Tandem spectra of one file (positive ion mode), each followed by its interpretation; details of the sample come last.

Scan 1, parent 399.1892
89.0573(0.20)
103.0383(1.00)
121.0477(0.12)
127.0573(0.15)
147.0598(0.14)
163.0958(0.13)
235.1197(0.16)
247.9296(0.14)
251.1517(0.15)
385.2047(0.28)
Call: Low-mass fragments fit 163.0958 C7H15O4+, 103.0383 C4H7O3+. No formula scored well. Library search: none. RT = 2.6 min

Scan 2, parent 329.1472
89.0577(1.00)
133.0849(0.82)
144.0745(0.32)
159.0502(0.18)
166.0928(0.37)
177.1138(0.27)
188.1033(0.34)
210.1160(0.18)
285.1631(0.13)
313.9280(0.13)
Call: Best ion formula, uncertain: C16H22N2NaO4+. RT = 3.0 min

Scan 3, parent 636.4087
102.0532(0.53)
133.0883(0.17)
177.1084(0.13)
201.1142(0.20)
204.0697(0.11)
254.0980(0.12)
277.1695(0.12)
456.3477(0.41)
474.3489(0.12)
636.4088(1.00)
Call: No formula scored well. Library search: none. RT = 3.9 min

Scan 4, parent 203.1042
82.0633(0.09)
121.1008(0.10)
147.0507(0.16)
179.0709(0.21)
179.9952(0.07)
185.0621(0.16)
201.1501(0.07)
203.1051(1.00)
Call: The ion is C11H16NaO2+. Another ion of the same compound would help confirm this. RT = 4.2 min

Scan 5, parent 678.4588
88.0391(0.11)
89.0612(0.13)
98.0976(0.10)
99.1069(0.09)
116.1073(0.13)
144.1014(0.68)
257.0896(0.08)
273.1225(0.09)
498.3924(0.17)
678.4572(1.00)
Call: Neutral losses: C6H12O6 to 498.3924. Low-mass fragments fit 144.1014 C7H14NO2+, 88.0391 C3H6NO2+. No formula scored well. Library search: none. RT = 4.3 min

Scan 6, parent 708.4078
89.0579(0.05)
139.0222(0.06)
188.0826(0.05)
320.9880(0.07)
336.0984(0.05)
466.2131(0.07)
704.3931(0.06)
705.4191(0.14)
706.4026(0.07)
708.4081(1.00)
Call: No formula scored well. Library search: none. RT = 4.7 min

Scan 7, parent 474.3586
89.0581(0.04)
102.0544(0.36) C4H8NO2+
188.9771(0.03)
247.0324(0.02)
253.1449(0.03)
264.9464(0.04)
405.0304(0.03)
409.3208(0.02)
428.2878(0.04)
474.3588(1.00) precursor
Call: Best ion formula, uncertain: C29H48NO4+. A better scan would help confirm this. RT = 4.8 min

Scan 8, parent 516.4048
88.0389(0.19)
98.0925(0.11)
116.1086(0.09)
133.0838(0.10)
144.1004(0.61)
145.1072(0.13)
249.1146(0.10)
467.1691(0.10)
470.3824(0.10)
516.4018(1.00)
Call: Best ion formula, uncertain: C32H54NO4+. RT = 5.2 min

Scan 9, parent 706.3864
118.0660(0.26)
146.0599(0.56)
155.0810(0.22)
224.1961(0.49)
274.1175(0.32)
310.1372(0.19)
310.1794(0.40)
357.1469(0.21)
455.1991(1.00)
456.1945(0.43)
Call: Low-mass fragments fit 155.0810 C7H11N2O2+. No formula scored well. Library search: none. RT = 5.2 min

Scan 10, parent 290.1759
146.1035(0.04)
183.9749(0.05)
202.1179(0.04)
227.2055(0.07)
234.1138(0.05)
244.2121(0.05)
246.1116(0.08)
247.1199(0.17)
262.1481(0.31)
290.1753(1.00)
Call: Best ion formula, uncertain: C17H24NO3+. A better scan would help confirm this. RT = 6.0 min

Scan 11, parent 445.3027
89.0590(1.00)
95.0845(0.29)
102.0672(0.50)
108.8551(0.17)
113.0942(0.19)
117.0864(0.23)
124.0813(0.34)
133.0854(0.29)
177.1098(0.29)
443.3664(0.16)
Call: Low-mass fragments fit 133.0854 C6H13O3+, 89.0590 C4H9O2+. No formula scored well. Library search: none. RT = 7.4 min

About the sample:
Organism: Homo sapiens
MS platform: maXis
Study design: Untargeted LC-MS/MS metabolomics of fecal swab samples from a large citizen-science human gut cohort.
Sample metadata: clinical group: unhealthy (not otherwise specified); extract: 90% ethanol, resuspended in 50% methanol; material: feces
Data set: AmericanGut3K dataset
MassIVE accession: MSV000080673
